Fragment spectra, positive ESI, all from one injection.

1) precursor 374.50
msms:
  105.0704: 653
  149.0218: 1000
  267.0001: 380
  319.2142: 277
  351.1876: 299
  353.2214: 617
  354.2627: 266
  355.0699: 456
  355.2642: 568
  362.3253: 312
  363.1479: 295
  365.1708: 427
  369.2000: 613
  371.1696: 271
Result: Reads as siloxane background ion. A better scan would help confirm this. Confidence 0.93. Observed at 14.2 min.

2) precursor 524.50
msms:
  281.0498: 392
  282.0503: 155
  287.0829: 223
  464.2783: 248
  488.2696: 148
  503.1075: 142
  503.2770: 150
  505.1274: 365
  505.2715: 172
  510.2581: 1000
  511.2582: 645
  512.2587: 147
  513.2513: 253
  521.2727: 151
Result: Reads as siloxane background ion. A better scan would help confirm this. Confidence 0.93. Observed at 14.2 min.

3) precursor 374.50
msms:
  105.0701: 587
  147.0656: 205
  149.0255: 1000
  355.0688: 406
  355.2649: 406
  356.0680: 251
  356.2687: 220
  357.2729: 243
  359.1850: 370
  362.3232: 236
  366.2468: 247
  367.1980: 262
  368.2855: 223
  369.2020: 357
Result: Reads as siloxane background ion. A better scan would help confirm this. Confidence 0.93. Observed at 14.2 min.

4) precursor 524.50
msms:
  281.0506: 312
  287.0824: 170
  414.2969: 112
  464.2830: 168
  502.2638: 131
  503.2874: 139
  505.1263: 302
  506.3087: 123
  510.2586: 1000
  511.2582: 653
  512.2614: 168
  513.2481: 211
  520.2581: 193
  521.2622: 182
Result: Reads as siloxane background ion. A better scan would help confirm this. Confidence 0.93. Observed at 14.2 min.

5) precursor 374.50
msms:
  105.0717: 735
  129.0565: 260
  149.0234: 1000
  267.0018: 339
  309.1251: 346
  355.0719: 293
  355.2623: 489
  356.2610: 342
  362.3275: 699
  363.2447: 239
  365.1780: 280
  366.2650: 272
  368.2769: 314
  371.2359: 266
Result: Reads as siloxane background ion. A better scan would help confirm this. Confidence 0.93. Observed at 14.2 min.

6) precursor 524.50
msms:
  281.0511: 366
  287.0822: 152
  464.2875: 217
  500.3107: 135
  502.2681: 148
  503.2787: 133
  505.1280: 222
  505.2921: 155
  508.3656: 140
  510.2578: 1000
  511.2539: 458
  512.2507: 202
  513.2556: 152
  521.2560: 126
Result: Reads as siloxane background ion. A better scan would help confirm this. Confidence 0.93. Observed at 14.2 min.

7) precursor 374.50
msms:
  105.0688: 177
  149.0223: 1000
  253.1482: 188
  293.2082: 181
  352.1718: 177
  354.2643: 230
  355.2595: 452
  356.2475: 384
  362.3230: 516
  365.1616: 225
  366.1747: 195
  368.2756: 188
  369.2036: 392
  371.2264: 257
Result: Reads as siloxane background ion. A better scan would help confirm this. Confidence 0.93. Observed at 14.2 min.

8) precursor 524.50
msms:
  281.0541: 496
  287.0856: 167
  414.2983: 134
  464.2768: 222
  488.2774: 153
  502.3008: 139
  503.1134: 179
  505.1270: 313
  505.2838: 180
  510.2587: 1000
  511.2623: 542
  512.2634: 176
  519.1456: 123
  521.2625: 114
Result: Reads as siloxane background ion. A better scan would help confirm this. Confidence 0.93. Observed at 14.2 min.

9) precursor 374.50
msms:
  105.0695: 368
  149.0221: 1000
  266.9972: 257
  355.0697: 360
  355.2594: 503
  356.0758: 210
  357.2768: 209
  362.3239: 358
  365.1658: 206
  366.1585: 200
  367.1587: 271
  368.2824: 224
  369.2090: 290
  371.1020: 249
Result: Reads as siloxane background ion. A better scan would help confirm this. Confidence 0.93. Observed at 14.2 min.

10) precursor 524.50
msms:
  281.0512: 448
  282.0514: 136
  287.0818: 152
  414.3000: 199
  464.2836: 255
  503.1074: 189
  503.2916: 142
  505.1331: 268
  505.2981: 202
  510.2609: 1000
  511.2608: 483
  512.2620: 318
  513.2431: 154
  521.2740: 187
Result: Reads as siloxane background ion. A better scan would help confirm this. Confidence 0.93. Observed at 14.2 min.

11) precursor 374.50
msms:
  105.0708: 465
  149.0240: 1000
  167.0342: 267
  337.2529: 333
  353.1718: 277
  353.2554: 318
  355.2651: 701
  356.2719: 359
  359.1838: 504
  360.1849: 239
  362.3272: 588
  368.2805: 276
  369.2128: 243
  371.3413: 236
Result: Reads as siloxane background ion. A better scan would help confirm this. Confidence 0.93. Observed at 14.2 min.

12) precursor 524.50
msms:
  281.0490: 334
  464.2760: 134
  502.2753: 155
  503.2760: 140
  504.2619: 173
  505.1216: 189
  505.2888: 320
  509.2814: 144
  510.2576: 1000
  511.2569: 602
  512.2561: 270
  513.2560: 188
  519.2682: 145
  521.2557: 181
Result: Reads as siloxane background ion. A better scan would help confirm this. Confidence 0.93. Observed at 14.2 min.

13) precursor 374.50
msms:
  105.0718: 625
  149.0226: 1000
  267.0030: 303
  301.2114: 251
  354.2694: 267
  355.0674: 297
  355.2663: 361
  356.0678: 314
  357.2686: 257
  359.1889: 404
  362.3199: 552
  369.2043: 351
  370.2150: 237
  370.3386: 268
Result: Reads as siloxane background ion. A better scan would help confirm this. Confidence 0.93. Observed at 14.2 min.

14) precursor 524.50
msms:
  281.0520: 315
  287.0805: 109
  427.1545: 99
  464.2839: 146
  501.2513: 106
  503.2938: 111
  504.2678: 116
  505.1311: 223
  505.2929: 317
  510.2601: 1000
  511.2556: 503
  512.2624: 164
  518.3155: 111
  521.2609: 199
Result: Reads as siloxane background ion. A better scan would help confirm this. Confidence 0.93. Observed at 14.2 min.

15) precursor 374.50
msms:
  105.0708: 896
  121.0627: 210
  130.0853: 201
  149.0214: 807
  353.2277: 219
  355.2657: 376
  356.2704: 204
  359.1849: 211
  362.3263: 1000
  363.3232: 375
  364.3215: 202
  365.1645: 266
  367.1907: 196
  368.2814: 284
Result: Reads as siloxane background ion. A better scan would help confirm this. Confidence 0.93. Observed at 14.2 min.

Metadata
Species: Homo sapiens
Instrument: TripleTOF 5600+
Run details: material: serum; clinical group: NASH with hepatocellular carcinoma; method: SWATH positive mode
Data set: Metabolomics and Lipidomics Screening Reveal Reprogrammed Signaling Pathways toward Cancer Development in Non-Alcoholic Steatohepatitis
Tags: NASH, HCC, Cancer, Metabolomics
